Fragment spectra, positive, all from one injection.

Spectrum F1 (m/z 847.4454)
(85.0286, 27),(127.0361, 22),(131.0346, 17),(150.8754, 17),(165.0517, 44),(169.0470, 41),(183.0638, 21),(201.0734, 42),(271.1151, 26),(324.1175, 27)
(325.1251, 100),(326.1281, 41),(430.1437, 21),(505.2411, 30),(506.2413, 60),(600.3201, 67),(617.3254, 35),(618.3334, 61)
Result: Ion C43H68NaO15+, likely [M+Na]+ of C43H68O15; structure open. Class: Organooxygen compounds. This scan alone may not settle the call. Elutes at 449 s.
Candidates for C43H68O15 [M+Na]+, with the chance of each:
- CCC1C=C(C)C(O)CC=CC=C(COC2OC(C)C(O)C(O)C2OC)C(=O)OC(C(C)O)CC=C(C)C=C(C)C1OC1OC(C)(C)C(OC(=O)C(C)C)C(O)C1O, p=0.48
- none of these, p=0.52
Assigned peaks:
- m/z 85.0286 C4H5O2+
- m/z 127.0361 C4H8NaO3+
- m/z 131.0346 C5H7O4+
- m/z 165.0517 C7H10NaO3+
- m/z 169.0470 C6H10NaO4+
- m/z 183.0638 C7H12NaO4+
- m/z 201.0734 C7H14NaO5+
- m/z 271.1151 C11H20NaO6+
- m/z 324.1175 C14H21NaO7+•
- m/z 325.1251 C14H22NaO7+
- m/z 430.1437 C17H27NaO11+•
- m/z 505.2411 C25H38NaO9+

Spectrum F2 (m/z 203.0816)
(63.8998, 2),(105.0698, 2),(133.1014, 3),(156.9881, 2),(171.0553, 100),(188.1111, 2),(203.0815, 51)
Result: Ion C11H11N2O2+, likely [M+H]+ of C11H10N2O2; structure open. Elutes at 445 s.
Assigned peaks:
- m/z 171.0553 C10H7N2O+ (loss of CH4O)
- m/z 203.0815 precursor

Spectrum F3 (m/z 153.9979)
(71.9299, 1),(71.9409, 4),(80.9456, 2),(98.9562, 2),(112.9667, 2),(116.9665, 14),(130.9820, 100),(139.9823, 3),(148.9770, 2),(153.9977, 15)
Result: Likely inorganic or metal-containing ion. Elutes at 447 s.

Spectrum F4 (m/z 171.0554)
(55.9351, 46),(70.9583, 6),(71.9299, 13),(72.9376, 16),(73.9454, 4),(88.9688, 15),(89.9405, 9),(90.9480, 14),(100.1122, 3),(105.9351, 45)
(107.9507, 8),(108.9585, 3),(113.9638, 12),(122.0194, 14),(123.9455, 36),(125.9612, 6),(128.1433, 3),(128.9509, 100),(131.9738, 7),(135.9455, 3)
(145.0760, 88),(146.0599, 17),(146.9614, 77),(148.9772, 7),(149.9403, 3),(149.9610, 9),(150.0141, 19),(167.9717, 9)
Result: The ion is C10H7N2O+. May be an in-source fragment. Some main peaks are unassigned, so the spectrum may be mixed. Elutes at 447 s.

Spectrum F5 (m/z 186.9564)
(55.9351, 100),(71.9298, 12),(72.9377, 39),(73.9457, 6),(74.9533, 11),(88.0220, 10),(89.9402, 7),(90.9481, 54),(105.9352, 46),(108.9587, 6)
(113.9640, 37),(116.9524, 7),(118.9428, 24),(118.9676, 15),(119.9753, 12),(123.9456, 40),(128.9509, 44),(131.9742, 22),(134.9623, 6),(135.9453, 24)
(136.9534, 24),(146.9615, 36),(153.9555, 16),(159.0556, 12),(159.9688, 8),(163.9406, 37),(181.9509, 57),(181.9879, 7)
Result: Likely inorganic or metal-containing ion. Elutes at 451 s.

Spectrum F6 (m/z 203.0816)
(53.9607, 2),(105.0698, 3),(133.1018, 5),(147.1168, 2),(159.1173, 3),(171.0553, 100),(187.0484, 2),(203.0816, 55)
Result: Ion C11H11N2O2+, likely [M+H]+ of C11H10N2O2; structure open. Elutes at 451 s.
Assigned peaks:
- m/z 171.0553 C10H7N2O+ (loss of CH4O)
- m/z 203.0816 precursor

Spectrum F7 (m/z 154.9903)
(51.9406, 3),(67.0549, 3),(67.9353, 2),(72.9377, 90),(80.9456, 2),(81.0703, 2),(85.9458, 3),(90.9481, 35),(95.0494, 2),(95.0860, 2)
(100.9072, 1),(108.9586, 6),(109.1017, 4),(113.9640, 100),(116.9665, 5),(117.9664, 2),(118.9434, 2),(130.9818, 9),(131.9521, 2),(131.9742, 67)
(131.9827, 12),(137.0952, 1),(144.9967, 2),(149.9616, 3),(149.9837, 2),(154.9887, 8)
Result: Likely inorganic or metal-containing ion. Elutes at 448 s.

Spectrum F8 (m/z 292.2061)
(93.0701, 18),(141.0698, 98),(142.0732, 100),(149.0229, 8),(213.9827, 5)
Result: The ion is C21H26N+. Class: Naphthalenes. Elutes at 445 s.
Assigned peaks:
- m/z 93.0701 C7H9+
- m/z 141.0698 C11H9+

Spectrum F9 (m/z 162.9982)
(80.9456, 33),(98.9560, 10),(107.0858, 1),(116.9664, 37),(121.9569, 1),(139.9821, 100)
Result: Likely inorganic or metal-containing ion. Elutes at 446 s.

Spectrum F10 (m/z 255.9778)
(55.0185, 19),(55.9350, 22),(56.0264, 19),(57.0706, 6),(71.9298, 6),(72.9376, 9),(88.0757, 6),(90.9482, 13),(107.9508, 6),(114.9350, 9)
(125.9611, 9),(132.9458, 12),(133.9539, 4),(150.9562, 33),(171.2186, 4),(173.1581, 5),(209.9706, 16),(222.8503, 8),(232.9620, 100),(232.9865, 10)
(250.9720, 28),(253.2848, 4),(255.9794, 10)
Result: Likely inorganic or metal-containing ion. Elutes at 451 s.

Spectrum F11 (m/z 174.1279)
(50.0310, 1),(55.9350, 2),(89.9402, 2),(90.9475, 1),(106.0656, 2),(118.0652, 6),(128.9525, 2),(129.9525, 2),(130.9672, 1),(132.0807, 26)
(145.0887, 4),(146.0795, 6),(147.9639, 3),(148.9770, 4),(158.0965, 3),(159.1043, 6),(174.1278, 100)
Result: Likely 2,2,4-Trimethyl-1,2-dihydroquinoline, CC1=CC(C)(C)Nc2ccccc21 (C12H15N, [M+H]+). Class: Quinolines and derivatives. Elutes at 450 s.
Candidates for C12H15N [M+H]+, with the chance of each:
- 2,2,4-Trimethyl-1,2-dihydroquinoline, CC1=CC(C)(C)Nc2ccccc21, p=0.89
- none of these, p=0.11
Assigned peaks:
- m/z 106.0656 C7H8N+ (loss of C5H8)
- m/z 118.0652 C8H8N+ (loss of C4H8)
- m/z 132.0807 C9H10N+ (loss of C3H6)
- m/z 145.0887 C10H11N+•
- m/z 158.0965 C11H12N+ (loss of CH4)
- m/z 159.1043 C11H13N+•
- m/z 174.1278 precursor

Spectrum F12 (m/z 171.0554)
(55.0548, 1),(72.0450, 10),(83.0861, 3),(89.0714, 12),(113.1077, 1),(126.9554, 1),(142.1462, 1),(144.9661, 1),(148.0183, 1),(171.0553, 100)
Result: The ion is C10H7N2O+. May be an in-source fragment. Elutes at 452 s.

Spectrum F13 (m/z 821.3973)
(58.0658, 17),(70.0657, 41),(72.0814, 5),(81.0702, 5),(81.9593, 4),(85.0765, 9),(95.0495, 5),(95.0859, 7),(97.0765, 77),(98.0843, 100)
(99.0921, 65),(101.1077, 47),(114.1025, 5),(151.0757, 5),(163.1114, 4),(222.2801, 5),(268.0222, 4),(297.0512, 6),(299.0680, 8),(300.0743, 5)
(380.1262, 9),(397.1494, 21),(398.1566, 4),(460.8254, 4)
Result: [M+H]+ of C43H56N4O12; best candidate, uncertain: COC1C=COC2(C)Oc3c(C)c(O)c4c(c3C2=O)C(=O)C(C=NN2CCN(C)CC2)=C(NC(=O)C(C)=CC=CC(C)C(O)C(C)C(O)C(C)C(OC(C)=O)C1C)C4=O. Class: Naphthofurans. Elutes at 449 s.
Candidates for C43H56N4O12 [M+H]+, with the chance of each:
- COC1C=COC2(C)Oc3c(C)c(O)c4c(c3C2=O)C(=O)C(C=NN2CCN(C)CC2)=C(NC(=O)C(C)=CC=CC(C)C(O)C(C)C(O)C(C)C(OC(C)=O)C1C)C4=O, p=0.64
- none of these, p=0.36
Assigned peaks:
- m/z 58.0658 C3H8N+
- m/z 70.0657 C4H8N+
- m/z 72.0814 C4H10N+
- m/z 81.0702 C6H9+
- m/z 85.0765 C4H9N2+
- m/z 95.0495 C6H7O+
- m/z 95.0859 C7H11+
- m/z 97.0765 C5H9N2+
- m/z 99.0921 C5H11N2+
- m/z 101.1077 C5H13N2+
- m/z 114.1025 C5H12N3+
- m/z 151.0757 C9H11O2+
- m/z 163.1114 C11H15O+
- m/z 297.0512 C15H9N2O5+
- m/z 397.1494 C19H25O9+
- m/z 398.1566 C17H24N3O8+

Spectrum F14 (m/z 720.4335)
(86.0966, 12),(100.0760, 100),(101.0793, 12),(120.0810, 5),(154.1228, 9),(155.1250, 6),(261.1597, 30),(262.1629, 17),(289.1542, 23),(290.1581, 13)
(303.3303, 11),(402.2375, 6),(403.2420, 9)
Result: Likely Carfilzomib, CC(C)CC(NC(=O)C(CCc1ccccc1)NC(=O)CN1CCOCC1)C(=O)NC(Cc1ccccc1)C(=O)NC(CC(C)C)C(=O)C1(C)CO1 or a close isomer (C40H57N5O7, [M+H]+). Class: Polypeptides. Elutes at 451 s.
Candidates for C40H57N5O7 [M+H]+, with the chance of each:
- Carfilzomib, CC(C)CC(NC(=O)C(CCc1ccccc1)NC(=O)CN1CCOCC1)C(=O)NC(Cc1ccccc1)C(=O)NC(CC(C)C)C(=O)C1(C)CO1, p=0.73
- CCCCC(NC(=O)C(Cc1ccccc1)NC(=O)C(CC(C)C)NC(=O)C(CCc1ccccc1)NC(=O)CN1CCOCC1)C(=O)C1(C)CO1, p=0.03
- none of these, p=0.24
Assigned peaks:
- m/z 86.0966 C5H12N+
- m/z 100.0760 C5H10NO+
- m/z 120.0810 C8H10N+
- m/z 154.1228 C9H16NO+
- m/z 261.1597 C15H21N2O2+
- m/z 289.1542 C16H21N2O3+

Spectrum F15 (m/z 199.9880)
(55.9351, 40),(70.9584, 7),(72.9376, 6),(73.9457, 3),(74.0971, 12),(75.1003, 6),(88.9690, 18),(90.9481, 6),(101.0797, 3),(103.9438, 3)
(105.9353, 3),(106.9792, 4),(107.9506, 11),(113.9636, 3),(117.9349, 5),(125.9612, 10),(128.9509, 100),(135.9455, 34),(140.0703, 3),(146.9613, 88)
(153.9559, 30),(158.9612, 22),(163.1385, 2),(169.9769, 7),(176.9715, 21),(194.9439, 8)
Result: Likely inorganic or metal-containing ion. Elutes at 449 s.

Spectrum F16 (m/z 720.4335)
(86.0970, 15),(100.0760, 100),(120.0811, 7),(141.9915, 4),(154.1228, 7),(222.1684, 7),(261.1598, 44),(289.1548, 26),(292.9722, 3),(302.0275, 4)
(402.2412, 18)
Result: Likely Carfilzomib, CC(C)CC(NC(=O)C(CCc1ccccc1)NC(=O)CN1CCOCC1)C(=O)NC(Cc1ccccc1)C(=O)NC(CC(C)C)C(=O)C1(C)CO1 or a close isomer (C40H57N5O7, [M+H]+). Class: Polypeptides. Elutes at 448 s.
Candidates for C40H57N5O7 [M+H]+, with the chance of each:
- Carfilzomib, CC(C)CC(NC(=O)C(CCc1ccccc1)NC(=O)CN1CCOCC1)C(=O)NC(Cc1ccccc1)C(=O)NC(CC(C)C)C(=O)C1(C)CO1, p=0.80
- none of these, p=0.20
Assigned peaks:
- m/z 86.0970 C5H12N+
- m/z 100.0760 C5H10NO+
- m/z 120.0811 C8H10N+
- m/z 154.1228 C9H16NO+
- m/z 261.1598 C15H21N2O2+
- m/z 289.1548 C16H21N2O3+

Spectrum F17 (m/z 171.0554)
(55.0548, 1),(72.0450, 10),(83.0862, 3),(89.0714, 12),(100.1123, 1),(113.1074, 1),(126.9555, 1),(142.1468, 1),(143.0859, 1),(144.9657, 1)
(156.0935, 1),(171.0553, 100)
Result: The ion is C10H7N2O+. May be an in-source fragment. Elutes at 447 s.

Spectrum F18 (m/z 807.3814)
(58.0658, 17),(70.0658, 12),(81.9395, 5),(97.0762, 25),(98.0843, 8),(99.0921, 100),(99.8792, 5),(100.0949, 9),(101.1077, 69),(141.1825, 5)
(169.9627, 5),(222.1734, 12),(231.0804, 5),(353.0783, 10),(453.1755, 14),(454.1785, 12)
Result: Tentatively COC1C=COC2(C)Oc3c4c(O)c5c(O)c(c(C=NN6CCN(C)CC6)c(O)c5c3C2=O)NC(=O)C(C)=CC=CC(C)C(O)C(C)C(O)C(C)C(OC(C)=O)C41C or a related isomer (C42H54N4O12, [M+H]+). Class: Naphthofurans. Elutes at 445 s.
Candidates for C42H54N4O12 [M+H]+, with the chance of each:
- CC(=O)OC1C(C)C(O)C=COC2(C)Oc3c(C)c(O)c4c(c3C2=O)C(=O)C(C=NN2CCN(C)CC2)=C(NC(=O)C(C)=CC=CC(C)C(O)C(C)C(O)C1C)C4=O (in silico), p=0.09
- COC1C=COC2(C)Oc3c4c(O)c5c(O)c(c(C=NN6CCN(C)CC6)c(O)c5c3C2=O)NC(=O)C(C)=CC=CC(C)C(O)C(C)C(O)C(C)C(OC(C)=O)C41C, p=0.06
- COC1C=COC2(C)Oc3c(C)c(O)c4c(c3C2=O)C(=O)c2c(NN3CCN(C)CC3)c(c(=O)[nH]c2=C4O)=CC=CC(C)C(O)C(C)C(O)C(C)C(OC(C)=O)C1C, p=0.04
- none of these, p=0.81
Assigned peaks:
- m/z 58.0658 C3H8N+
- m/z 70.0658 C4H8N+
- m/z 97.0762 C5H9N2+
- m/z 99.0921 C5H11N2+
- m/z 101.1077 C5H13N2+
- m/z 222.1734 C13H22N2O+•
- m/z 231.0804 C17H11O+
- m/z 453.1755 C22H29O10+

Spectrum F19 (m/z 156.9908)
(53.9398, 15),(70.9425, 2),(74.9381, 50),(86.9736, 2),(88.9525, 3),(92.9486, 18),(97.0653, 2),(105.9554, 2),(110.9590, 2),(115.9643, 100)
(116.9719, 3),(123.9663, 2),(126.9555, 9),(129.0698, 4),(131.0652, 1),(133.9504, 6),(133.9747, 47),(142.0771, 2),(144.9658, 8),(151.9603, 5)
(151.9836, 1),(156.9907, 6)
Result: Likely inorganic or metal-containing ion. Elutes at 446 s.

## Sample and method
Acquired on: Q Exactive HF
Preparation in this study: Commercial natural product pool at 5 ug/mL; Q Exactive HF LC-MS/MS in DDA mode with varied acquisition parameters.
Sample: method: DDA, isotope exclusion off; material: commercial natural products pool; dose: 5 ug/mL
Dataset: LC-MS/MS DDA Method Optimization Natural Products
